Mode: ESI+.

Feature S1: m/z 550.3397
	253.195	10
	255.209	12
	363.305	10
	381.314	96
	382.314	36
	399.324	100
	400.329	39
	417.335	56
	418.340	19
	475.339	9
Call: Ion formula C27H52NO8S+; adduct and structure open. Eluted at 4.7 min.

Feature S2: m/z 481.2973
	126.022	100
	147.118	41
	149.132	39 (C11H17+)
	203.179	39 (C15H23+)
	213.164	43 (C16H21+)
	215.179	67 (C16H23+)
	323.273	71 (C24H35+ (loss of C3H10O5S))
	341.283	78 (C24H37O+ (loss of C3H8O4S))
	383.329	55
	466.298	55
Call: Likely formula C27H48O7S ([M+H-2H2O]+, ion C27H45O5S+). Class: Steroids and steroid derivatives. A better scan would help confirm this. Estimated probability 0.77. Eluted at 5.2 min.

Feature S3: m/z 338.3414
	95.086	47 (C7H11+)
	97.102	70 (C7H13+)
	107.086	50 (C8H11+)
	111.081	61 (C7H11O+)
	114.092	66 (C6H12NO+)
	121.101	84 (C9H13+)
	135.117	100 (C10H15+)
	149.134	63
	303.304	51 (C22H39+ (loss of H2O + NH3))
	338.342	80 (C22H44NO+ precursor)
Call: A weak lead: FA 22:1 amide, C22H43NO, [M+H]+. Estimated probability 0.50. Eluted at 8.2 min.

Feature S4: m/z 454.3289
	104.108	67 (C5H14NO+)
	105.109	4
	124.999	17 (C2H6O4P+)
	184.073	100 (C5H15NO4P+)
	185.077	4
	454.329	23 (C22H49NO6P+ precursor)
Call: Probably LPC O-14:0, C22H48NO6P, as [M+H]+. Estimated probability 0.79. Eluted at 5.5 min.

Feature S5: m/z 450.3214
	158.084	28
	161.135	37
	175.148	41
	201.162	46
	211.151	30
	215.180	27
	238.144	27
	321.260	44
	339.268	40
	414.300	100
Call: Ion formula probably C26H44NO5+. This ion alone may not settle the call. Eluted at 5.0 min.

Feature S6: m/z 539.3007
	184.073	8
	441.333	49 (C27H46NaO3+ (loss of H2O4S))
	442.336	13
	443.339	2
	459.344	100 (C27H48NaO4+ (loss of SO3))
	460.347	35
	461.353	3
Call: Likely formula C27H48O7S ([M+Na]+, ion C27H48NaO7S+). Class: Steroids and steroid derivatives. Estimated probability 0.87. Eluted at 5.2 min.

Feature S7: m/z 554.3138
	126.024	77
	175.149	42 (C13H19+)
	189.165	21 (C14H21+)
	201.163	85 (C15H21+)
	208.065	60 (C7H14NO4S+)
	215.180	67 (C16H23+)
	321.257	23 (C24H33+)
	339.266	58
	464.283	100 (C26H42NO4S+ (loss of C3H6O3))
	465.284	26
Call: Ion formula probably C29H48NO7S+. Class: Steroids and steroid derivatives. Estimated probability 0.80. Eluted at 4.9 min.
Ranked candidates for C29H47NO7S [M+H]+: CC(CCC(=O)NC(CSCC(=O)O)C(=O)O)C1CCC2C3C(O)CC4CC(O)CCC4(C)C3CCC12C 15%; not listed 85%

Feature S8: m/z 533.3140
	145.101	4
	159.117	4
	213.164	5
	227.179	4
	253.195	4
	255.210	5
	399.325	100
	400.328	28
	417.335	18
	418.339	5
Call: Ion formula C27H49O8S+; adduct and structure open. Much of the strong signal is not assigned to this ion. Eluted at 4.6 min.

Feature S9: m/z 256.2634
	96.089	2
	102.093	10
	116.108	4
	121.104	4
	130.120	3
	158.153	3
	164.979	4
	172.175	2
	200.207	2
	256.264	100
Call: Likely formula C16H33NO ([M+H]+, ion C16H34NO+). Eluted at 7.0 min.

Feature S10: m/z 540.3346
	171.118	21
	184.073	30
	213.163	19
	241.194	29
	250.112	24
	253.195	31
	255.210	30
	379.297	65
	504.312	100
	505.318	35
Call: Ion formula probably C29H50NO6S+. Eluted at 4.8 min.

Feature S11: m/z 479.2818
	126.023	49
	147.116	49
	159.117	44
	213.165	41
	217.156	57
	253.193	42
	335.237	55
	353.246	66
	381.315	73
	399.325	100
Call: Ion formula probably C27H43O5S+. This ion alone may not settle the call. Eluted at 4.7 min.

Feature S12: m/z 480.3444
	104.107	39 (C5H14NO+)
	125.001	12 (C2H6O4P+)
	159.116	4 (C12H15+)
	175.147	7 (C13H19+)
	184.073	100 (C5H15NO4P+)
	185.074	9
	193.060	5
	241.196	4
	381.316	4
	480.349	17 (C24H51NO6P+ precursor)
Call: Likely formula C24H50NO6P ([M+H]+, ion C24H51NO6P+). Estimated probability 0.96. Eluted at 5.7 min.

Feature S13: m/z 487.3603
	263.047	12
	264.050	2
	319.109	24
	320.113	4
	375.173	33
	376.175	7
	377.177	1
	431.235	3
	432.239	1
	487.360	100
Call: Ion formula probably C25H52NaO7+. This ion alone may not settle the call. Eluted at 6.8 min.

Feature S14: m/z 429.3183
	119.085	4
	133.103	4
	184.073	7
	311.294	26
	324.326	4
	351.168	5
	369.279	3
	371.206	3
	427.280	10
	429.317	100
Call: By mass alone: 119.085 C9H11+. No formula scored well. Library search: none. Eluted at 6.5 min.

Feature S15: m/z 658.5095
	133.086	100 (C6H13O3+)
	134.091	12
	177.113	44 (C8H17O4+)
	184.074	21 (C9H12O4+•)
	221.141	12 (C13H19NO2+•)
	307.229	12 (C22H29N+•)
	327.212	12
	339.252	58 (C20H35O4+)
	340.256	13
	459.280	53 (C20H43O11+ (loss of C13H29N))
Call: [M+NH4]+ of C33H68O11; a weak lead is C13-Alcohol-10-ethoxylate, CCCCCCCCCCCCCOCCOCCOCCOCCOCCOCCOCCOCCOCCOCCO or something close to it. Estimated probability 0.50. Eluted at 6.7 min.

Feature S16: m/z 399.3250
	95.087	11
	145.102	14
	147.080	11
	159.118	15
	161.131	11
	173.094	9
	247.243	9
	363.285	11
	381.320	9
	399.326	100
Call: Ion formula C27H43O2+; adduct and structure open. Eluted at 7.8 min.

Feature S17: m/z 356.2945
	133.102	48 (C10H13+)
	135.117	40 (C10H15+)
	149.132	50 (C11H17+)
	161.132	42 (C12H17+ (loss of C12H21NO))
	175.147	42
	177.127	48 (C12H17O+ (loss of C12H21N))
	201.164	100 (C15H21+ (loss of C9H17NO))
	215.179	73 (C16H23+ (loss of C8H15NO))
	339.267	60
	356.295	64 (C24H38NO+ precursor)
Call: Likely formula C24H41NO3 ([M+H-2H2O]+, ion C24H38NO+). Class: Steroids and steroid derivatives. Estimated probability 0.79. Eluted at 5.0 min.
Ranked candidates: CC(CCC(N)=O)C1CCC2C3C(O)CC4CC(O)CCC4(C)C3CCC12C as [M+H-2H2O]+ 16%; CC(CCC(N)=O)C1CCC2C3CC(O)C4CC(O)CCC4(C)C3CCC12C as [M+H-2H2O]+ (in silico) 11%; CC(CCC(N)=O)C1CCC2C3=CCC4CC(O)CCC4(C)C3CCC21C as [M+H-H2O]+ 10%; not listed 63%

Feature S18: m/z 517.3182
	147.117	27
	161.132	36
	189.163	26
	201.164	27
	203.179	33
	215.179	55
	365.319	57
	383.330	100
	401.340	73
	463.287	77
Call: Likely formula C27H48O7S ([M+H]+, ion C27H49O7S+). Eluted at 5.2 min.

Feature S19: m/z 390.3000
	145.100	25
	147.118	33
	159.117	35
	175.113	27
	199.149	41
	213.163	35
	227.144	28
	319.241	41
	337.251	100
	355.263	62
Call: Ion formula C24H40NO3+; adduct and structure open. Eluted at 4.8 min.

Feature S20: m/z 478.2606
	126.022	97 (C2H8NO3S+)
	199.149	50 (C15H19+)
	208.064	66 (C7H14NO4S+)
	209.132	45 (C16H17+)
	213.164	42 (C16H21+)
	227.144	64 (C16H19O+)
	319.241	50 (C24H31+ (loss of C2H9NO5S))
	335.237	36 (C24H31O+ (loss of C2H9NO4S))
	337.252	86 (C24H33O+ (loss of C2H7NO4S))
	462.267	100
Call: Ion formula probably C26H40NO5S+. Estimated probability 0.58. Eluted at 3.9 min.

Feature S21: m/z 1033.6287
	365.321	5 (C27H41+)
	383.330	36 (C27H43O+)
	384.334	10
	401.341	27 (C27H45O2+)
	402.345	9
	463.288	33 (C27H43O4S+)
	464.290	10
	481.298	100 (C27H45O5S+)
	482.302	30
	483.301	7
Call: Ion formula probably C54H97O14S2+. Class: Steroids and steroid derivatives. Estimated probability 0.83. Eluted at 5.2 min.

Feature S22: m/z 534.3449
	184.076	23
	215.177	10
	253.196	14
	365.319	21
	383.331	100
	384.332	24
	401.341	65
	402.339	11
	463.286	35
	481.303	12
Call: Ion formula C27H52NO7S+; adduct and structure open. A better scan would help confirm this. Eluted at 5.2 min.

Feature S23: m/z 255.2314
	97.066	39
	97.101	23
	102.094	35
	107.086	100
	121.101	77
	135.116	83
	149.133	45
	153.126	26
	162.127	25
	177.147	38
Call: By mass alone: 97.101 C7H13+. No formula scored well. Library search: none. Eluted at 7.0 min.

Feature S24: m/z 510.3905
	104.107	56 (C5H14NO+)
	105.109	3
	124.999	16 (C2H6O4P+)
	184.073	100 (C5H15NO4P+)
	185.078	4
	510.392	35 (C26H57NO6P+ precursor)
Call: Probably LPC O-18:0, C26H56NO6P, as [M+H]+. Estimated probability 0.76. Eluted at 6.6 min.

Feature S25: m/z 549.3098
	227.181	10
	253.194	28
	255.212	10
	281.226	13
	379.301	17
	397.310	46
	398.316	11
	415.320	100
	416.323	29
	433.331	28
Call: Ion formula probably C27H49O9S+. This ion alone may not settle the call. Eluted at 4.3 min.

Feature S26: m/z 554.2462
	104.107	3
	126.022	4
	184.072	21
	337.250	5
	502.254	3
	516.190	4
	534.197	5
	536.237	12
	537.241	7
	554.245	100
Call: Mass differences fit H2O to 536.237. By mass alone: 104.107 C5H14NO+. Commonly read as 104.107 (choline), though other structures fit. No formula scored well. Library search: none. Eluted at 4.2 min.

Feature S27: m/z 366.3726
	95.087	57
	97.102	87 (C7H13+)
	107.086	57 (C8H11+)
	109.102	56 (C8H13+)
	111.082	64
	114.091	57 (C6H12NO+)
	121.102	79 (C9H13+)
	135.117	100 (C10H15+)
	149.133	85 (C11H17+)
	366.373	97 (C24H48NO+ precursor)
Call: A weak lead: FA 24:1 amide, C24H47NO, [M+H]+. Estimated probability 0.52. Eluted at 8.8 min.

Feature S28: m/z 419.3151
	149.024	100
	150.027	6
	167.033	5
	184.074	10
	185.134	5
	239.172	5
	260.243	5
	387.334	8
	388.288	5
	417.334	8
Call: Likely formula C26H42O4 ([M+H]+, ion C26H43O4+). Eluted at 8.5 min.

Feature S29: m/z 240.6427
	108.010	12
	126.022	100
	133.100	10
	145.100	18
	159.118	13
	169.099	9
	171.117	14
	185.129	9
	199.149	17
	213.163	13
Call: No formula scored well. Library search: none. Eluted at 4.1 min.

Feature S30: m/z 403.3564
	133.103	20
	145.102	24 (C11H13+)
	159.117	51 (C12H15+)
	161.132	22 (C12H17+)
	173.132	21 (C13H17+)
	185.133	20 (C14H17+)
	199.148	25 (C15H19+)
	367.335	37 (C27H43+ (loss of 2 H2O))
	385.343	100
	386.346	32
Call: Likely formula C27H46O2 ([M+H]+, ion C27H47O2+). Class: Steroids and steroid derivatives. Estimated probability 0.94. Eluted at 7.2 min.
Ranked candidates for C27H46O2 [M+H]+: CC(C)CCCC(C)C1CCC2C3CC4OC45CC(O)CCC5(C)C3CCC12C 12%; 7alpha-Hydroxycholesterol, CC(C)CCCC(C)C1CCC2C3C(O)C=C4CC(O)CCC4(C)C3CCC12C 11%; not listed 77%

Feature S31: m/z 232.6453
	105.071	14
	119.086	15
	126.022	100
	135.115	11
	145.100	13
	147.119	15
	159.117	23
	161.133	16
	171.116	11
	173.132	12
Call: No formula scored well. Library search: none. Eluted at 4.5 min.

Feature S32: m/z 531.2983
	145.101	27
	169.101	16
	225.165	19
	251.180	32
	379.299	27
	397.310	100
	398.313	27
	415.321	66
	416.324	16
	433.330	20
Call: Ion formula C27H47O8S+; adduct and structure open. Eluted at 4.4 min.

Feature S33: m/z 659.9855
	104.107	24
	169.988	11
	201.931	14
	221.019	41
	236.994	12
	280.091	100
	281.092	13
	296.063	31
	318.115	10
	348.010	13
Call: Likely inorganic or metal-containing ion. A better scan would help confirm this. Estimated probability 0.69. Eluted at 0.3 min.

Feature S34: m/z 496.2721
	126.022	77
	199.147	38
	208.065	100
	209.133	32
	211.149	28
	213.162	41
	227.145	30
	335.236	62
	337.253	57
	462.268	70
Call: Ion formula C26H42NO6S+; adduct and structure open. Eluted at 3.8 min.

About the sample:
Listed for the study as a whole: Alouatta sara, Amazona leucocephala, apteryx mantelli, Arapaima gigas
Acquired on: maXis
This injection: extract: methanol, 6x diluted; method: Kinetex Polar C18, qTOF maXis, positive mode
Title: FB-IIN-GNPS Bile acids animal extracts 88 pos
